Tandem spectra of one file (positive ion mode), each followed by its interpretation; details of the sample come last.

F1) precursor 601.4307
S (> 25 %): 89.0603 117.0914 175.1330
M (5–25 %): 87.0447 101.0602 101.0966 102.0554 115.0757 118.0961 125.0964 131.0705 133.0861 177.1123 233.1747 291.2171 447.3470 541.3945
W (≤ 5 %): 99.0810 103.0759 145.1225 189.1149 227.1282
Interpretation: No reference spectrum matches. Formula: undetermined. By mass alone: 131.0705 C6H11O3+, 125.0964 C8H13O+, 117.0914 C6H13O2+, 115.0757 C6H11O2+, 102.0554 C4H8NO2+, 101.0966 C6H13O+, 101.0602 C5H9O2+, 89.0603 C4H9O2+, 87.0447 C4H7O2+. Possible markers: 89.0603 (polyethylene glycol unit). Elutes at 4.3 min.

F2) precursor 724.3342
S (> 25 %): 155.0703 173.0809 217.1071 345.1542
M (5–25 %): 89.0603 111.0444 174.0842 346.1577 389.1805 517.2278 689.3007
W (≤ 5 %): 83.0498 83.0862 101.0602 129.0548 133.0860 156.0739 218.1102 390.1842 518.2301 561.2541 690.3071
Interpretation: Likely formula C32H50O17 ([M+NH4]+, ion C32H54NO17+). (p = 0.77). Elutes at 4.3 min.
Peak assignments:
m/z 83.0498 C5H7O+
m/z 89.0603 C4H9O2+
m/z 101.0602 C5H9O2+
m/z 111.0444 C6H7O2+
m/z 155.0703 C8H11O3+
m/z 173.0809 C8H13O4+
m/z 217.1071 C10H17O5+
m/z 345.1542 C16H25O8+
m/z 389.1805 C18H29O9+
m/z 517.2278 C24H37O12+
m/z 689.3007 C32H49O16+ (loss of H2O + NH3)

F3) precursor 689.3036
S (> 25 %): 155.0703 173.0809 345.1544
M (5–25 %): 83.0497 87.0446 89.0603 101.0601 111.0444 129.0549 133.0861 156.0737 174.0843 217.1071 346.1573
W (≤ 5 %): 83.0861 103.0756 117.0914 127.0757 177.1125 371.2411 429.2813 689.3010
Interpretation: Best ion formula, uncertain: C32H49O16+. (p = 0.68). Elutes at 4.3 min.
Ranked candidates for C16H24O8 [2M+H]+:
1,4,11,14-tetraoxacycloicosane-5,10,15,20-tetrone, O=C1CCCCC(=O)OCCOC(=O)CCCCC(=O)OCCO1, p=30%
something else, p=70%
Peak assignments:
m/z 83.0497 C5H7O+
m/z 83.0861 C6H11+
m/z 87.0446 C4H7O2+
m/z 89.0603 C4H9O2+
m/z 101.0601 C5H9O2+
m/z 111.0444 C6H7O2+
m/z 127.0757 C7H11O2+
m/z 129.0549 C6H9O3+
m/z 155.0703 C8H11O3+
m/z 173.0809 C8H13O4+
m/z 217.1071 C10H17O5+
m/z 345.1544 C16H25O8+
m/z 689.3010 C32H49O16+ precursor

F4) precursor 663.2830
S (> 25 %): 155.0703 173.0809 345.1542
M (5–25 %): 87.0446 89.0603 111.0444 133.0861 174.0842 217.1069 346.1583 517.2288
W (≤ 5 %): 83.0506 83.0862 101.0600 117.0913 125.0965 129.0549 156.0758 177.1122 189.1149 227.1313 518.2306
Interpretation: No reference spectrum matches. Formula candidates: C25H47N2O18+ (score 0.09, explains 89%). By mass alone: 155.0703 C8H11O3+, 111.0444 C6H7O2+, 89.0603 C4H9O2+, 87.0446 C4H7O2+. Possible markers: 89.0603 (polyethylene glycol unit). Elutes at 4.3 min.

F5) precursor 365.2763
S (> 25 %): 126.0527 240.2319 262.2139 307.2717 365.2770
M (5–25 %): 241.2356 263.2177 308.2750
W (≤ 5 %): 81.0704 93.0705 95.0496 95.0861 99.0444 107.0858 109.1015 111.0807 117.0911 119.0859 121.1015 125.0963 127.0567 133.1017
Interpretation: [M+Na]+ of C19H38N2O3; probably Lauramidopropyl betaine, CCCCCCCCCCCC(=O)NCCC[N+](C)(C)CC(=O)[O-] or a near isomer. (p = 0.84). Elutes at 4.3 min.
Ranked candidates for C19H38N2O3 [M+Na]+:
Lauramidopropyl betaine, CCCCCCCCCCCC(=O)NCCC[N+](C)(C)CC(=O)[O-], p=84%
something else, p=16%
Peak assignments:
m/z 81.0704 C6H9+
m/z 93.0705 C7H9+
m/z 95.0861 C7H11+
m/z 99.0444 C5H7O2+
m/z 107.0858 C8H11+
m/z 109.1015 C8H13+
m/z 117.0911 C6H13O2+
m/z 125.0963 C8H13O+
m/z 126.0527 C4H9NNaO2+
m/z 240.2319 C15H30NO+
m/z 262.2139 C15H29NNaO+
m/z 307.2717 C17H36N2NaO+ (loss of C2H2O2)
m/z 365.2770 C19H38N2NaO3+ precursor

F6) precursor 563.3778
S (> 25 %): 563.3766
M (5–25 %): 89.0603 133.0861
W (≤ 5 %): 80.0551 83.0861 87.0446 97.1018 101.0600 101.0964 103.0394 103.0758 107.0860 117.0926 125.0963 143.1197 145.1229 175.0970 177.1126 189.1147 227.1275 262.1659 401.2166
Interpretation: Best ion formula, uncertain: C27H56NaO10+. This ion alone may not settle the call. (p = 0.65). Elutes at 4.3 min.
Peak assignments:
m/z 83.0861 C6H11+
m/z 87.0446 C4H7O2+
m/z 89.0603 C4H9O2+
m/z 97.1018 C7H13+
m/z 101.0600 C5H9O2+
m/z 101.0964 C6H13O+
m/z 103.0394 C4H7O3+
m/z 103.0758 C5H11O2+
m/z 107.0860 C8H11+
m/z 125.0963 C8H13O+
m/z 145.1229 C8H17O2+
m/z 175.0970 C8H15O4+
m/z 177.1126 C8H17O4+
m/z 227.1275 C12H19O4+
m/z 563.3766 C27H56NaO10+ precursor

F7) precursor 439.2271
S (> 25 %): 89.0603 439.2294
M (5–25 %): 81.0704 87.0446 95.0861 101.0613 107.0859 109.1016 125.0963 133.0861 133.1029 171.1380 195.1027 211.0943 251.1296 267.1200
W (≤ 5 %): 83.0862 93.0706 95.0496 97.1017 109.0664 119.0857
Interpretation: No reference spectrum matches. Formula: undetermined. By mass alone: 125.0963 C8H13O+, 119.0857 C9H11+, 109.1016 C8H13+, 107.0859 C8H11+, 97.1017 C7H13+, 95.0861 C7H11+, 95.0496 C6H7O+, 93.0706 C7H9+, 89.0603 C4H9O2+, 87.0446 C4H7O2+, 83.0862 C6H11+, 81.0704 C6H9+. Possible markers: 89.0603 (polyethylene glycol unit). Elutes at 4.3 min.

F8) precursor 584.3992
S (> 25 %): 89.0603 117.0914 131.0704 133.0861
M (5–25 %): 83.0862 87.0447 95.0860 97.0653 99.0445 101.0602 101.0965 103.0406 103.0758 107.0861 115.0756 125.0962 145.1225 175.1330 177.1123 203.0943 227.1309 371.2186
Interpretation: Best ion formula, uncertain: C28H58NO11+. This spectrum alone may not be enough to confirm it. (p = 0.59). Elutes at 4.3 min.
Peak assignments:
m/z 83.0862 C6H11+
m/z 87.0447 C4H7O2+
m/z 89.0603 C4H9O2+
m/z 95.0860 C7H11+
m/z 97.0653 C6H9O+
m/z 99.0445 C5H7O2+
m/z 101.0602 C5H9O2+
m/z 101.0965 C6H13O+
m/z 103.0758 C5H11O2+
m/z 107.0861 C8H11+
m/z 115.0756 C6H11O2+
m/z 117.0914 C6H13O2+
m/z 125.0962 C8H13O+
m/z 131.0704 C6H11O3+
m/z 145.1225 C8H17O2+
m/z 175.1330 C9H19O3+
m/z 177.1123 C8H17O4+
m/z 203.0943 C12H13NO2+•

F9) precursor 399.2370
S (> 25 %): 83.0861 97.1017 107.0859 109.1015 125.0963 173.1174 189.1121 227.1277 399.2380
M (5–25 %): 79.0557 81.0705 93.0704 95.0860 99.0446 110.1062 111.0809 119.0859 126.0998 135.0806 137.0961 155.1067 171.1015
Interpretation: Likely formula C21H34O7 ([M+H]+, ion C21H35O7+). (p = 0.72). Elutes at 4.3 min.
Peak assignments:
m/z 81.0705 C6H9+
m/z 83.0861 C6H11+
m/z 93.0704 C7H9+
m/z 95.0860 C7H11+
m/z 97.1017 C7H13+
m/z 99.0446 C5H7O2+
m/z 107.0859 C8H11+
m/z 109.1015 C8H13+
m/z 111.0809 C7H11O+
m/z 119.0859 C9H11+
m/z 125.0963 C8H13O+
m/z 135.0806 C9H11O+
m/z 137.0961 C9H13O+
m/z 155.1067 C9H15O2+
m/z 171.1015 C9H15O3+
m/z 173.1174 C9H17O3+
m/z 189.1121 C9H17O4+
m/z 227.1277 C12H19O4+
m/z 399.2380 C21H35O7+ precursor

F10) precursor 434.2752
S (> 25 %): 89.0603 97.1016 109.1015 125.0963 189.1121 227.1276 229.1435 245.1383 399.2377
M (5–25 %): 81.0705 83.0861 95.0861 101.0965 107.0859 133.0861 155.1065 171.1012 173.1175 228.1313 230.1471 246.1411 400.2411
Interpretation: Likely formula C21H36O8 ([M+NH4]+, ion C21H40NO8+). (p = 0.98). Elutes at 4.4 min.
Peak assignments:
m/z 81.0705 C6H9+
m/z 83.0861 C6H11+
m/z 89.0603 C4H9O2+
m/z 95.0861 C7H11+
m/z 97.1016 C7H13+
m/z 101.0965 C6H13O+
m/z 107.0859 C8H11+
m/z 109.1015 C8H13+
m/z 125.0963 C8H13O+
m/z 155.1065 C9H15O2+
m/z 171.1012 C9H15O3+
m/z 173.1175 C9H17O3+
m/z 189.1121 C9H17O4+
m/z 227.1276 C12H19O4+
m/z 229.1435 C12H21O4+
m/z 245.1383 C12H21O5+
m/z 399.2377 C21H35O7+ (loss of H2O + NH3)

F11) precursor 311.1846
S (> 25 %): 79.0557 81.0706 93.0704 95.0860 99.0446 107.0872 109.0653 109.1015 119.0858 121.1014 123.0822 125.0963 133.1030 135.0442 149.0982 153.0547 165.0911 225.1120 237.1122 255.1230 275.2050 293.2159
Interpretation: Likely formula C17H26O5 ([M+H]+, ion C17H27O5+). (p = 0.73). Elutes at 4.4 min.
Peak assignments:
m/z 81.0706 C6H9+
m/z 93.0704 C7H9+
m/z 95.0860 C7H11+
m/z 99.0446 C5H7O2+
m/z 109.0653 C7H9O+
m/z 109.1015 C8H13+
m/z 119.0858 C9H11+
m/z 121.1014 C9H13+
m/z 125.0963 C8H13O+
m/z 135.0442 C8H7O2+
m/z 153.0547 C8H9O3+
m/z 165.0911 C10H13O2+
m/z 225.1120 C12H17O4+ (loss of C5H10O)
m/z 237.1122 C13H17O4+ (loss of C4H10O)
m/z 255.1230 C13H19O5+ (loss of C4H8)

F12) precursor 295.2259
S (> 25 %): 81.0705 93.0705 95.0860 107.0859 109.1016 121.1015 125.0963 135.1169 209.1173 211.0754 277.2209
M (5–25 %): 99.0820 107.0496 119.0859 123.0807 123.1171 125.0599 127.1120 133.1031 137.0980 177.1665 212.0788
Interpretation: Likely formula C18H30O3 ([M+H]+, ion C18H31O3+). (p = 0.96). Elutes at 4.4 min.
Peak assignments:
m/z 81.0705 C6H9+
m/z 93.0705 C7H9+
m/z 95.0860 C7H11+
m/z 107.0496 C7H7O+
m/z 107.0859 C8H11+
m/z 109.1016 C8H13+
m/z 119.0859 C9H11+
m/z 121.1015 C9H13+
m/z 123.0807 C8H11O+
m/z 123.1171 C9H15+
m/z 125.0599 C7H9O2+
m/z 125.0963 C8H13O+
m/z 127.1120 C8H15O+
m/z 135.1169 C10H15+
m/z 209.1173 C12H17O3+ (loss of C6H14)

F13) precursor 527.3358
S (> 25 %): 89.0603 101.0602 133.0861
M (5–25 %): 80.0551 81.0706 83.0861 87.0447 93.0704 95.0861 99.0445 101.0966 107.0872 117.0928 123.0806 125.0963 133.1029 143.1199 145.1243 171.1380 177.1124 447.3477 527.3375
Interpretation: Likely formula C30H48O6 ([M+Na]+, ion C30H48NaO6+). A better scan would help confirm this. (p = 0.89). Elutes at 4.4 min.
Peak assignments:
m/z 81.0706 C6H9+
m/z 83.0861 C6H11+
m/z 87.0447 C4H7O2+
m/z 93.0704 C7H9+
m/z 95.0861 C7H11+
m/z 99.0445 C5H7O2+
m/z 101.0602 C5H9O2+
m/z 101.0966 C6H13O+
m/z 123.0806 C8H11O+
m/z 125.0963 C8H13O+
m/z 171.1380 C10H19O2+
m/z 447.3477 C28H47O4+ (loss of C2HNaO2)
m/z 527.3375 C30H48NaO6+ precursor

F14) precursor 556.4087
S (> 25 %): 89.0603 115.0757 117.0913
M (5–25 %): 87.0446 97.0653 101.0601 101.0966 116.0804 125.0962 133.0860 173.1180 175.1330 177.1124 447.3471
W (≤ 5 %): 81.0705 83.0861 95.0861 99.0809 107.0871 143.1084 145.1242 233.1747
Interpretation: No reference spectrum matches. Formula: undetermined. By mass alone: 173.1180 C9H17O3+, 125.0962 C8H13O+, 117.0913 C6H13O2+, 115.0757 C6H11O2+, 101.0966 C6H13O+, 101.0601 C5H9O2+, 97.0653 C6H9O+, 89.0603 C4H9O2+, 87.0446 C4H7O2+. Possible markers: 89.0603 (polyethylene glycol unit). Elutes at 4.4 min.

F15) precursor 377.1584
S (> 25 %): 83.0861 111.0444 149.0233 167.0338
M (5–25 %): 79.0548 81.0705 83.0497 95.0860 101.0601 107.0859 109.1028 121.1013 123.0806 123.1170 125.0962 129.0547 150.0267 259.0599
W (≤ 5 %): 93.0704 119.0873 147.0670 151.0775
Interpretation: Best ion formula, uncertain: C20H25O7+. This ion alone may not settle the call. (p = 0.84). Elutes at 4.4 min.
Peak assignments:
m/z 79.0548 C6H7+
m/z 81.0705 C6H9+
m/z 83.0497 C5H7O+
m/z 83.0861 C6H11+
m/z 93.0704 C7H9+
m/z 95.0860 C7H11+
m/z 101.0601 C5H9O2+
m/z 107.0859 C8H11+
m/z 111.0444 C6H7O2+
m/z 121.1013 C9H13+
m/z 123.0806 C8H11O+
m/z 123.1170 C9H15+
m/z 125.0962 C8H13O+
m/z 129.0547 C6H9O3+
m/z 149.0233 C8H5O3+
m/z 167.0338 C8H7O4+
m/z 259.0599 C14H11O5+

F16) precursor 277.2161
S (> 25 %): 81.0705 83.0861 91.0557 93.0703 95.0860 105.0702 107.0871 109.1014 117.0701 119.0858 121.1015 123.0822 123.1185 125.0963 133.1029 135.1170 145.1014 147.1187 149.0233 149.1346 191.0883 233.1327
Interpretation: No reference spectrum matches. Formula: undetermined. By mass alone: 145.1014 C11H13+, 135.1170 C10H15+, 125.0963 C8H13O+, 121.1015 C9H13+, 119.0858 C9H11+, 117.0701 C9H9+, 109.1014 C8H13+, 105.0702 C8H9+, 95.0860 C7H11+, 93.0703 C7H9+, 83.0861 C6H11+, 81.0705 C6H9+. Elutes at 4.4 min.

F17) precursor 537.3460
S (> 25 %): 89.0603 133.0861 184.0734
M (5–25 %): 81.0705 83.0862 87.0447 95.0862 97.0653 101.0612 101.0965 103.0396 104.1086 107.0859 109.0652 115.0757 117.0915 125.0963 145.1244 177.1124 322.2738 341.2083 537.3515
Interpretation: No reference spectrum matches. Formula: undetermined. By mass alone: 125.0963 C8H13O+, 117.0915 C6H13O2+, 115.0757 C6H11O2+, 109.0652 C7H9O+, 107.0859 C8H11+, 103.0396 C4H7O3+, 101.0965 C6H13O+, 97.0653 C6H9O+, 95.0862 C7H11+, 89.0603 C4H9O2+, 87.0447 C4H7O2+, 83.0862 C6H11+, 81.0705 C6H9+. Possible markers: 89.0603 (polyethylene glycol unit). Elutes at 4.4 min.

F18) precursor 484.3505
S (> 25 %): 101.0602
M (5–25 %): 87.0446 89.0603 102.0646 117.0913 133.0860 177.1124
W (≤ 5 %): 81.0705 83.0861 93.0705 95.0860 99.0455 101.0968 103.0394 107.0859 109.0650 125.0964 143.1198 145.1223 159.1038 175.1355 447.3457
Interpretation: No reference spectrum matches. Formula: undetermined. By mass alone: 117.0913 C6H13O2+, 101.0602 C5H9O2+, 89.0603 C4H9O2+, 87.0446 C4H7O2+. Possible markers: 89.0603 (polyethylene glycol unit). Elutes at 4.4 min.

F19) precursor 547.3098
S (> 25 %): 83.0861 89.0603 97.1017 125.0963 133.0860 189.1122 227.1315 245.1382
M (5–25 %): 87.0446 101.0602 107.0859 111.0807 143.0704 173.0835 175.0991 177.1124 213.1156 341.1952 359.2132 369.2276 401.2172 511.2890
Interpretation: Best ion formula, uncertain: C27H47O11+. Elutes at 4.5 min.
Peak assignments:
m/z 83.0861 C6H11+
m/z 87.0446 C4H7O2+
m/z 89.0603 C4H9O2+
m/z 97.1017 C7H13+
m/z 101.0602 C5H9O2+
m/z 107.0859 C8H11+
m/z 111.0807 C7H11O+
m/z 125.0963 C8H13O+
m/z 143.0704 C7H11O3+
m/z 177.1124 C8H17O4+
m/z 189.1122 C9H17O4+
m/z 245.1382 C12H21O5+
m/z 369.2276 C20H33O6+
m/z 401.2172 C20H33O8+

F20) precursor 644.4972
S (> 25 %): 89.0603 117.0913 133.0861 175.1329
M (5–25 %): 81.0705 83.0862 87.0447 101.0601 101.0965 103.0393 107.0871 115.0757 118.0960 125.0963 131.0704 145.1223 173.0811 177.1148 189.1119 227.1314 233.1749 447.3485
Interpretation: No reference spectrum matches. Formula: undetermined. By mass alone: 145.1223 C8H17O2+, 131.0704 C6H11O3+, 125.0963 C8H13O+, 117.0913 C6H13O2+, 115.0757 C6H11O2+, 103.0393 C4H7O3+, 101.0965 C6H13O+, 101.0601 C5H9O2+, 89.0603 C4H9O2+, 87.0447 C4H7O2+, 83.0862 C6H11+, 81.0705 C6H9+. Possible markers: 89.0603 (polyethylene glycol unit). Elutes at 4.5 min.

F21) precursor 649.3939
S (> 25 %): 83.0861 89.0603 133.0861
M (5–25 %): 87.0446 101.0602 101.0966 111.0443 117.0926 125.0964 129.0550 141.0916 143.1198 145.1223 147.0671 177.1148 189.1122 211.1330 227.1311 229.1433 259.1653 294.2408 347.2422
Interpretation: Best ion formula, uncertain: C36H57O10+. This ion alone may not settle the call. (p = 0.73). Elutes at 4.5 min.
Peak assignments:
m/z 83.0861 C6H11+
m/z 87.0446 C4H7O2+
m/z 101.0602 C5H9O2+
m/z 101.0966 C6H13O+
m/z 111.0443 C6H7O2+
m/z 125.0964 C8H13O+
m/z 129.0550 C6H9O3+
m/z 141.0916 C8H13O2+
m/z 145.1223 C8H17O2+
m/z 189.1122 C9H17O4+
m/z 211.1330 C12H19O3+
m/z 229.1433 C12H21O4+

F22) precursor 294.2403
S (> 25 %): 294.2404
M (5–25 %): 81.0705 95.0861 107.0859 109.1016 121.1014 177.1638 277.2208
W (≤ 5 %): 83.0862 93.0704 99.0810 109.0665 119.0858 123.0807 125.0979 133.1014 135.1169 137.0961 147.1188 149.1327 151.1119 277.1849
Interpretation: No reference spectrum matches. Formula: undetermined. By mass alone: 99.0810 C6H11O+, 93.0704 C7H9+, 83.0862 C6H11+, 81.0705 C6H9+. Elutes at 4.5 min.

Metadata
Listed for the study as a whole: Homo sapiens, environmental samples
MS platform: Orbitrap (Q-Exactive)
Preparation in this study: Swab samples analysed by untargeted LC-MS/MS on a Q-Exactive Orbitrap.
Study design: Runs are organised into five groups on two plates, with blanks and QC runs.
Material: swab
